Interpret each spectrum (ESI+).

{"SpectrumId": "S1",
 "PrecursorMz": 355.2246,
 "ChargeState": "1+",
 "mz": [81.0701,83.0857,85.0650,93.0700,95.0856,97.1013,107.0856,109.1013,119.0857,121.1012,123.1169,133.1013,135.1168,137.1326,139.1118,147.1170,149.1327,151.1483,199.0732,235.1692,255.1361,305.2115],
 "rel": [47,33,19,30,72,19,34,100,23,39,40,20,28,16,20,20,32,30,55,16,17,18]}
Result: C16H36O6P+; most likely C16H35O6P as [M+H]+. No structure assigned. (p = 0.76). Elutes at 10.4 min.
Annotated peaks: 81.0701 C6H9+; 83.0857 C6H11+; 85.0650 C5H9O+; 93.0700 C7H9+; 95.0856 C7H11+; 97.1013 C7H13+; 107.0856 C8H11+; 109.1013 C8H13+; 119.0857 C9H11+; 121.1012 C9H13+; 123.1169 C9H15+; 133.1013 C10H13+; 135.1168 C10H15+; 137.1326 C10H17+; 139.1118 C9H15O+; 147.1170 C11H15+; 149.1327 C11H17+; 151.1483 C11H19+; 199.0732 C6H16O5P+; 235.1692 C15H23O2+; 255.1361 C10H24O5P+
Chance of each structure for C16H35O6P [M+H]+: CCCCOCCOP(=O)(OCCCC)OCCOCCCC (in silico): 21%; something else: 79%

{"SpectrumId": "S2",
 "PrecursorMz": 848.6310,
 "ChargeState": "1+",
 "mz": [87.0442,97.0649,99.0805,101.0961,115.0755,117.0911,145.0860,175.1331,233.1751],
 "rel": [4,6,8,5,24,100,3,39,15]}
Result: [M+NH4]+ of C42H86O15, probably CC(O)COC(C)COC(C)COC(C)COC(C)COC(C)COC(C)COC(C)COC(C)COC(C)COC(C)COC(C)COC(C)COC(C)CO. (p = 0.78). Elutes at 10.4 min.
Annotated peaks: 97.0649 C6H9O+; 99.0805 C6H11O+; 101.0961 C6H13O+; 115.0755 C6H11O2+; 117.0911 C6H13O2+; 175.1331 C9H19O3+; 233.1751 C12H25O4+
Chance of each structure for C42H86O15 [M+NH4]+: CC(O)COC(C)COC(C)COC(C)COC(C)COC(C)COC(C)COC(C)COC(C)COC(C)COC(C)COC(C)COC(C)COC(C)CO: 78%; something else: 22%

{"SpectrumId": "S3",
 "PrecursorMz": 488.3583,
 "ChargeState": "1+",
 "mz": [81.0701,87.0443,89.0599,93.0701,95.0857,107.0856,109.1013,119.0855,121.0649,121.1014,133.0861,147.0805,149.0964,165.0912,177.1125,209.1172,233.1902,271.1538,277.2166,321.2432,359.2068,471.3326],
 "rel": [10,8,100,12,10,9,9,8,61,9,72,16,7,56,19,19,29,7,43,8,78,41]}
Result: [M+NH4]+ of C26H46O7, probably CC(C)(C)CC(C)(C)c1ccc(OCCOCCOCCOCCOCCOCCO)cc1. (p = 0.76). Elutes at 10.5 min.
Annotated peaks: 81.0701 C6H9+; 87.0443 C4H7O2+; 93.0701 C7H9+; 95.0857 C7H11+; 107.0856 C8H11+; 109.1013 C8H13+; 119.0855 C9H11+; 121.0649 C8H9O+; 121.1014 C9H13+; 147.0805 C10H11O+; 149.0964 C10H13O+; 165.0912 C10H13O2+; 209.1172 C12H17O3+; 233.1902 C16H25O+; 271.1538 C14H23O5+; 359.2068 C18H31O7+; 471.3326 C26H47O7+
Chance of each structure for C26H46O7 [M+NH4]+: CC(C)(C)CC(C)(C)c1ccc(OCCOCCOCCOCCOCCOCCO)cc1: 76%; something else: 24%

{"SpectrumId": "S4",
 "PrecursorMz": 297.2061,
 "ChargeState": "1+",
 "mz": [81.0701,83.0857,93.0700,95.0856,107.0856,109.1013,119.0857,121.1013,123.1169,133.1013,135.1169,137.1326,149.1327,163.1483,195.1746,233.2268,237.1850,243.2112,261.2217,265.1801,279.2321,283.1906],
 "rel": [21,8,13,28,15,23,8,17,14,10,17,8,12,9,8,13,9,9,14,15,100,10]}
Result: Ion formula C17H29O4+; adduct and structure open. (p = 0.96). Elutes at 10.5 min.
Annotated peaks: 81.0701 C6H9+; 83.0857 C6H11+; 93.0700 C7H9+; 95.0856 C7H11+; 107.0856 C8H11+; 109.1013 C8H13+; 119.0857 C9H11+; 121.1013 C9H13+; 123.1169 C9H15+; 133.1013 C10H13+; 135.1169 C10H15+; 137.1326 C10H17+; 149.1327 C11H17+; 163.1483 C12H19+; 195.1746 C13H23O+; 237.1850 C15H25O2+; 265.1801 C16H25O3+; 283.1906 C16H27O4+

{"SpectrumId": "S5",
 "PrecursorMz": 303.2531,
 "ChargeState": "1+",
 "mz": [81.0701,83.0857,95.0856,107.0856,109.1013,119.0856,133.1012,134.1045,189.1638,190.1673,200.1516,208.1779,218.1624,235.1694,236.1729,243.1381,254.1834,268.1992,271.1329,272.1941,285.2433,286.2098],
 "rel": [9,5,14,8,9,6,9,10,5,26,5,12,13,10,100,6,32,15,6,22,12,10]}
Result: C17H35O4+; most likely C17H34O4 as [M+H]+. No structure assigned. Much of the strong signal is not assigned to this ion. Elutes at 10.2 min.

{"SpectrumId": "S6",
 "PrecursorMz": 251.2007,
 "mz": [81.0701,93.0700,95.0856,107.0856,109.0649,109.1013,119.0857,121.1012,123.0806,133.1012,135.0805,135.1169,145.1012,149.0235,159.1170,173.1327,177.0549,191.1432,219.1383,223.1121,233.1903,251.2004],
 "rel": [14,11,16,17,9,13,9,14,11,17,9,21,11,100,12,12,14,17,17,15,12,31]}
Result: Ion formula C16H27O2+; adduct and structure open. Possibly formed in the source. (p = 0.91). Elutes at 10.2 min.
Annotated peaks: 81.0701 C6H9+; 93.0700 C7H9+; 95.0856 C7H11+; 107.0856 C8H11+; 109.0649 C7H9O+; 109.1013 C8H13+; 119.0857 C9H11+; 121.1012 C9H13+; 123.0806 C8H11O+; 133.1012 C10H13+; 135.0805 C9H11O+; 135.1169 C10H15+; 173.1327 C13H17+; 191.1432 C13H19O+; 233.1903 C16H25O+; 251.2004 C16H27O2+ precursor

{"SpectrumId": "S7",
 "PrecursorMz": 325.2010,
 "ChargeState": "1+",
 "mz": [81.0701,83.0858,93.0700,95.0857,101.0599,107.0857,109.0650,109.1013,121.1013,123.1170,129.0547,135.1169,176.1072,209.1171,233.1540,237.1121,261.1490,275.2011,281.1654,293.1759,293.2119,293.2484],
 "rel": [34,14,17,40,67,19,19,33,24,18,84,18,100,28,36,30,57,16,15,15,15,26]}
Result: C18H29O5+; most likely C18H28O5 as [M+H]+. No structure assigned. A better scan would help confirm this. (p = 0.84). Elutes at 10.5 min.
Annotated peaks: 81.0701 C6H9+; 83.0858 C6H11+; 93.0700 C7H9+; 95.0857 C7H11+; 101.0599 C5H9O2+; 107.0857 C8H11+; 109.0650 C7H9O+; 109.1013 C8H13+; 121.1013 C9H13+; 123.1170 C9H15+; 129.0547 C6H9O3+; 135.1169 C10H15+; 209.1171 C12H17O3+; 233.1540 C15H21O2+; 237.1121 C13H17O4+; 261.1490 C16H21O3+; 293.1759 C17H25O4+

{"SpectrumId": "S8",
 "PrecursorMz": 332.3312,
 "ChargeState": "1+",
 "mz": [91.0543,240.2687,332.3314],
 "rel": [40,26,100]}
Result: [M]+ of C23H42N; a weak lead is Benzyl-dimethyl-tetradecylammonium, CCCCCCCCCCCCCC[N+](C)(C)Cc1ccccc1 or something close to it. Class: Benzene and substituted derivatives. (p = 0.62). Elutes at 10.2 min.
Annotated peaks: 91.0543 C7H7+; 240.2687 C16H34N+; 332.3314 C23H42N+ precursor
Chance of each structure: Benzyl-dimethyl-tetradecylammonium, CCCCCCCCCCCCCC[N+](C)(C)Cc1ccccc1 as [M]+: 62%; Piptamine(antibiotic), CCCCCCCCCCCCCCCN(C)Cc1ccccc1 as [M+H]+: 4%; something else: 34%

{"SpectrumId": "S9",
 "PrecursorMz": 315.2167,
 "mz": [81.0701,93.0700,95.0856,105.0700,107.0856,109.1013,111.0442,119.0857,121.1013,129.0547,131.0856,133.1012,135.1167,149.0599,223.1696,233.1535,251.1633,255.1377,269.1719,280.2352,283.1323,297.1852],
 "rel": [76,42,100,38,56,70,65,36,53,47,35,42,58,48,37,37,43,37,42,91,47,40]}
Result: Tentative composition C17H31O5+. A better scan would help confirm this. (p = 0.89). Elutes at 10.3 min.
Annotated peaks: 81.0701 C6H9+; 93.0700 C7H9+; 95.0856 C7H11+; 105.0700 C8H9+; 107.0856 C8H11+; 109.1013 C8H13+; 111.0442 C6H7O2+; 119.0857 C9H11+; 121.1013 C9H13+; 129.0547 C6H9O3+; 131.0856 C10H11+; 133.1012 C10H13+; 135.1167 C10H15+; 149.0599 C9H9O2+; 223.1696 C14H23O2+; 233.1535 C15H21O2+

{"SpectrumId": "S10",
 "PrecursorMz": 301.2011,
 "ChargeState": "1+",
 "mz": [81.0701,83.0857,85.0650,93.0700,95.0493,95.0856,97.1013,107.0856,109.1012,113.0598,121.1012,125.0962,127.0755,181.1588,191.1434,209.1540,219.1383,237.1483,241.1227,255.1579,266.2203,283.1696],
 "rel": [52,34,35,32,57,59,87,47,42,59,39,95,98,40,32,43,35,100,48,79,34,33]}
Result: Tentative composition C16H29O5+. (p = 0.81). Elutes at 10.1 min.
Annotated peaks: 81.0701 C6H9+; 83.0857 C6H11+; 85.0650 C5H9O+; 93.0700 C7H9+; 95.0493 C6H7O+; 95.0856 C7H11+; 97.1013 C7H13+; 107.0856 C8H11+; 109.1012 C8H13+; 113.0598 C6H9O2+; 121.1012 C9H13+; 125.0962 C8H13O+; 127.0755 C7H11O2+; 181.1588 C12H21O+; 191.1434 C13H19O+; 209.1540 C13H21O2+; 219.1383 C14H19O2+; 237.1483 C14H21O3+

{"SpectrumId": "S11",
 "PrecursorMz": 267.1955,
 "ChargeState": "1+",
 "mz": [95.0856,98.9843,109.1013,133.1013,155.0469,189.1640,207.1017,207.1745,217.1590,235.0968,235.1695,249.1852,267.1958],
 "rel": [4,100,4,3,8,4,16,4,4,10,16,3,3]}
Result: Ion formula C16H27O3+; adduct and structure open. Possibly formed in the source. Much of the strong signal is not assigned to this ion. Elutes at 10.3 min.

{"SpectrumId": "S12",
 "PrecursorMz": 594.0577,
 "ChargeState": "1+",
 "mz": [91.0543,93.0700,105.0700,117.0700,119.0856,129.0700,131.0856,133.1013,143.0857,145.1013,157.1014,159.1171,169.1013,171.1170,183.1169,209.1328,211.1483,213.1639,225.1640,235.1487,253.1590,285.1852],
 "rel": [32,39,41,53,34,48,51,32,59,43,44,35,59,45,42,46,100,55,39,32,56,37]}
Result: By mass alone: 171.1170 C13H15+, 169.1013 C13H13+, 159.1171 C12H15+, 157.1014 C12H13+, 145.1013 C11H13+, 143.0857 C11H11+, 133.1013 C10H13+, 131.0856 C10H11+, 129.0700 C10H9+, 119.0856 C9H11+, 117.0700 C9H9+, 105.0700 C8H9+, 93.0700 C7H9+, 91.0543 C7H7+. Possible markers: 91.0543 (benzyl or tropylium). No formula scored well. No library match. Elutes at 10.3 min.

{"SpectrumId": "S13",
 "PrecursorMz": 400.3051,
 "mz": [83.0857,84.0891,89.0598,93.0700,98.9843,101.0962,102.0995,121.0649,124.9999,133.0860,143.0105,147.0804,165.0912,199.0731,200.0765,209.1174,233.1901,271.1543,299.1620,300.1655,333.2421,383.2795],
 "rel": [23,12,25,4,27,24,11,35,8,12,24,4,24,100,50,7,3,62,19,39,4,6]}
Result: C22H42NO5+; most likely C22H38O5 as [M+NH4]+. No structure assigned. Much of the strong signal is not assigned to this ion. Elutes at 10.5 min.

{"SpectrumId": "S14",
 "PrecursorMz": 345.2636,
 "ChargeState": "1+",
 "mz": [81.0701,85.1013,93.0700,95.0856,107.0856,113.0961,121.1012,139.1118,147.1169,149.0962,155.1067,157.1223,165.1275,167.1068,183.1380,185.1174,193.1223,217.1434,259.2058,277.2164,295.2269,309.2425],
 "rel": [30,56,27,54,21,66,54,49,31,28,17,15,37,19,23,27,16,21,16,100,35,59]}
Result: Tentatively the lipid FA 18:1;O3 methyl ester (C19H36O5, [M+H]+). (p = 0.54). Elutes at 10.2 min.
Annotated peaks: 81.0701 C6H9+; 85.1013 C6H13+; 93.0700 C7H9+; 95.0856 C7H11+; 107.0856 C8H11+; 113.0961 C7H13O+; 121.1012 C9H13+; 139.1118 C9H15O+; 147.1169 C11H15+; 149.0962 C10H13O+; 155.1067 C9H15O2+; 157.1223 C9H17O2+; 165.1275 C11H17O+; 167.1068 C10H15O2+; 183.1380 C11H19O2+; 185.1174 C10H17O3+; 217.1434 C11H21O4+; 259.2058 C18H27O+; 277.2164 C18H29O2+; 295.2269 C18H31O3+; 309.2425 C19H33O3+

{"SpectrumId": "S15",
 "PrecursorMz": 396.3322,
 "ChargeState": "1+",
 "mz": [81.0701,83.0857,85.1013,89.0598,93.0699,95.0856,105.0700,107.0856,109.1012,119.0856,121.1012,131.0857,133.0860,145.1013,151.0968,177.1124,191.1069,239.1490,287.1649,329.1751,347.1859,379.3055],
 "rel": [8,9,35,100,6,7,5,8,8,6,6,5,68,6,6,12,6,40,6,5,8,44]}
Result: [M+NH4]+ of C20H42O6; a weak lead is 2-[2-[2-[2-(2-decoxyethoxy)ethoxy]ethoxy]ethoxy]ethanol, CCCCCCCCCCOCCOCCOCCOCCOCCO or something close to it. Class: Organooxygen compounds. A better scan would help confirm this. (p = 0.52). Elutes at 10.3 min.
Annotated peaks: 81.0701 C6H9+; 83.0857 C6H11+; 85.1013 C6H13+; 89.0598 C4H9O2+; 93.0699 C7H9+; 95.0856 C7H11+; 105.0700 C8H9+; 107.0856 C8H11+; 109.1012 C8H13+; 119.0856 C9H11+; 121.1012 C9H13+; 131.0857 C10H11+; 133.0860 C6H13O3+; 145.1013 C11H13+; 151.0968 C6H15O4+; 177.1124 C8H17O4+; 239.1490 C10H23O6+; 379.3055 C20H43O6+
Chance of each structure for C20H42O6 [M+NH4]+: 2-[2-[2-[2-(2-decoxyethoxy)ethoxy]ethoxy]ethoxy]ethanol, CCCCCCCCCCOCCOCCOCCOCCOCCO: 52%; CCCCC(C)CCCCOCCOCCOCCOCCOCCO: 6%; CCCCCC(CCC)COCCOCCOCCOCCOCCO: 4%; something else: 38%

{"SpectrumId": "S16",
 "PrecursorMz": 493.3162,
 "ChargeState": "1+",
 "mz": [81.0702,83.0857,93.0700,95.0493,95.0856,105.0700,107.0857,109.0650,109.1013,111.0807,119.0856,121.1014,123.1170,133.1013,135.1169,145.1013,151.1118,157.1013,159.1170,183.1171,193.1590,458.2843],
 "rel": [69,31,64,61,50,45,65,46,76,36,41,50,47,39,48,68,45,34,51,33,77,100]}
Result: Ion formula C28H45O7+; adduct and structure open. (p = 1.00). Elutes at 10.3 min.
Annotated peaks: 81.0702 C6H9+; 83.0857 C6H11+; 93.0700 C7H9+; 95.0493 C6H7O+; 95.0856 C7H11+; 105.0700 C8H9+; 107.0857 C8H11+; 109.0650 C7H9O+; 109.1013 C8H13+; 111.0807 C7H11O+; 119.0856 C9H11+; 121.1014 C9H13+; 123.1170 C9H15+; 133.1013 C10H13+; 135.1169 C10H15+; 145.1013 C11H13+; 151.1118 C10H15O+; 157.1013 C12H13+; 159.1170 C12H15+; 183.1171 C14H15+; 193.1590 C13H21O+

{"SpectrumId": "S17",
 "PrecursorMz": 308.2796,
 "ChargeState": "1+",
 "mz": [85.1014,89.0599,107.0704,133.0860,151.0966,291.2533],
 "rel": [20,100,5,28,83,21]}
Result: [M+NH4]+ of C16H34O4; a weak lead is 2-[2-(2-decoxyethoxy)ethoxy]ethanol, CCCCCCCCCCOCCOCCOCCO or something close to it. (p = 0.56). Elutes at 10.5 min.
Annotated peaks: 85.1014 C6H13+; 107.0704 C4H11O3+; 151.0966 C6H15O4+; 291.2533 C16H35O4+
Chance of each structure for C16H34O4 [M+NH4]+: 2-[2-(2-decoxyethoxy)ethoxy]ethanol, CCCCCCCCCCOCCOCCOCCO: 56%; 2-[2-[2-(8-methylnonoxy)ethoxy]ethoxy]ethanol, CC(C)CCCCCCCOCCOCCOCCO: 11%; something else: 33%

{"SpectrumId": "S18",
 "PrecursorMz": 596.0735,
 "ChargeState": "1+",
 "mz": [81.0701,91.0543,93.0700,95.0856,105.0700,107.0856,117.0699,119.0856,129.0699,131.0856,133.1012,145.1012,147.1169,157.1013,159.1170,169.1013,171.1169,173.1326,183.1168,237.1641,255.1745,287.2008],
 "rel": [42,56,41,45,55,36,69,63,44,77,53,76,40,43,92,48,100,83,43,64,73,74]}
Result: By mass alone: 173.1326 C13H17+, 171.1169 C13H15+, 169.1013 C13H13+, 159.1170 C12H15+, 157.1013 C12H13+, 147.1169 C11H15+, 145.1012 C11H13+, 133.1012 C10H13+, 131.0856 C10H11+, 129.0699 C10H9+, 119.0856 C9H11+, 117.0699 C9H9+, 107.0856 C8H11+, 105.0700 C8H9+, 95.0856 C7H11+, 93.0700 C7H9+, 91.0543 C7H7+, 81.0701 C6H9+. Possible markers: 91.0543 (benzyl or tropylium). No formula scored well. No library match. Elutes at 10.4 min.

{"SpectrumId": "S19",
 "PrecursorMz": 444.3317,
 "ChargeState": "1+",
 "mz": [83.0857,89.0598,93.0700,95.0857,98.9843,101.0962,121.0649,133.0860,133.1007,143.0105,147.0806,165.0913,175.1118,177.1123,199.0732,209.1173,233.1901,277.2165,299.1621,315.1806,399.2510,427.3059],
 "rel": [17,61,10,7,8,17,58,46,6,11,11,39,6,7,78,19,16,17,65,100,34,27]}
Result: [M+NH4]+ of C24H42O6; a weak lead is CC(C)(C)CC(C)(C)c1ccc(OCCOCCOCCOCCOCCO)cc1 or something close to it. (p = 0.52). Elutes at 10.5 min.
Annotated peaks: 83.0857 C6H11+; 93.0700 C7H9+; 95.0857 C7H11+; 101.0962 C6H13O+; 121.0649 C8H9O+; 133.1007 C10H13+; 147.0806 C10H11O+; 165.0913 C10H13O2+; 175.1118 C12H15O+; 209.1173 C12H17O3+; 233.1901 C16H25O+; 315.1806 C16H27O6+; 427.3059 C24H43O6+
Chance of each structure for C24H42O6 [M+NH4]+: CC(C)(C)CC(C)(C)c1ccc(OCCOCCOCCOCCOCCO)cc1: 35%; something else: 65%

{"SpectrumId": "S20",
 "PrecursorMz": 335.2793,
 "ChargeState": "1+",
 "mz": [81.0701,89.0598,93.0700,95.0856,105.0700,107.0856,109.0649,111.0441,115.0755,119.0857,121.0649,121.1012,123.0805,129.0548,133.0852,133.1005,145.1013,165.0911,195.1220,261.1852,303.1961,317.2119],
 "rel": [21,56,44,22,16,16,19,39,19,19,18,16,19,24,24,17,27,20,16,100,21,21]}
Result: C18H39O5+; most likely C18H38O5 as [M+H]+. No structure assigned. A better scan would help confirm this. (p = 0.91). Elutes at 10.5 min.
Annotated peaks: 81.0701 C6H9+; 93.0700 C7H9+; 95.0856 C7H11+; 105.0700 C8H9+; 107.0856 C8H11+; 109.0649 C7H9O+; 111.0441 C6H7O2+; 115.0755 C6H11O2+; 119.0857 C9H11+; 121.0649 C8H9O+; 121.1012 C9H13+; 123.0805 C8H11O+; 129.0548 C6H9O3+; 133.1005 C10H13+; 145.1013 C11H13+; 195.1220 C8H19O5+
Chance of each structure for C18H38O5 [M+H]+: 2-[2-[2-(2-decoxyethoxy)ethoxy]ethoxy]ethanol, CCCCCCCCCCOCCOCCOCCOCCO: 30%; 2-[2-[2-[2-(3-methylnonoxy)ethoxy]ethoxy]ethoxy]ethanol, CCCCCCC(C)CCOCCOCCOCCOCCO: 7%; 2-[2-[2-[2-(8-methylnonoxy)ethoxy]ethoxy]ethoxy]ethanol, CC(C)CCCCCCCOCCOCCOCCOCCO: 5%; 2-[2-[2-[2-(7-methylnonoxy)ethoxy]ethoxy]ethoxy]ethanol, CCC(C)CCCCCCOCCOCCOCCOCCO: 3%; something else: 55%

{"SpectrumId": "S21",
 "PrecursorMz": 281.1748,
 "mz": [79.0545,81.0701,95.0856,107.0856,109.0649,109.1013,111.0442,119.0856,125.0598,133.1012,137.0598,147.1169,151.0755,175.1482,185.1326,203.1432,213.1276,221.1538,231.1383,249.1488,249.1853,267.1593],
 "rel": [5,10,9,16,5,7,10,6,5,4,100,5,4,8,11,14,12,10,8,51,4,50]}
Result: C16H25O4+; most likely C16H24O4 as [M+H]+. No structure assigned. (p = 0.86). Elutes at 10.3 min.
Annotated peaks: 79.0545 C6H7+; 81.0701 C6H9+; 95.0856 C7H11+; 107.0856 C8H11+; 109.0649 C7H9O+; 109.1013 C8H13+; 111.0442 C6H7O2+; 119.0856 C9H11+; 125.0598 C7H9O2+; 133.1012 C10H13+; 137.0598 C8H9O2+; 147.1169 C11H15+; 151.0755 C9H11O2+; 175.1482 C13H19+; 185.1326 C14H17+; 203.1432 C14H19O+; 213.1276 C15H17O+; 221.1538 C14H21O2+; 231.1383 C15H19O2+; 249.1488 C15H21O3+; 267.1593 C15H23O4+

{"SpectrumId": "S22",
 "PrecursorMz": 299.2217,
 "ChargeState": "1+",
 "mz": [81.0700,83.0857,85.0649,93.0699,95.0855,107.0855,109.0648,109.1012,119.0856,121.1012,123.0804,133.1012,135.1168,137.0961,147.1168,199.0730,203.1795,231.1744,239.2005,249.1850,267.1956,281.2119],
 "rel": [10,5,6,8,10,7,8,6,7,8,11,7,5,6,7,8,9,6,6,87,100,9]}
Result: Tentatively the lipid FA 16:2;O2 methyl ester (C17H30O4, [M+H]+). (p = 0.54). Elutes at 10.2 min.
Annotated peaks: 81.0700 C6H9+; 83.0857 C6H11+; 85.0649 C5H9O+; 93.0699 C7H9+; 95.0855 C7H11+; 107.0855 C8H11+; 109.0648 C7H9O+; 109.1012 C8H13+; 119.0856 C9H11+; 121.1012 C9H13+; 123.0804 C8H11O+; 133.1012 C10H13+; 135.1168 C10H15+; 137.0961 C9H13O+; 147.1168 C11H15+; 203.1795 C15H23+; 231.1744 C16H23O+; 239.2005 C15H27O2+; 249.1850 C16H25O2+; 267.1956 C16H27O3+; 281.2119 C17H29O3+

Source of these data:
Mass spectrometer: Q Exactive
Material: DOM standard
Run type: standard
Project: Moorea2021 Diel PearlJam Recharge
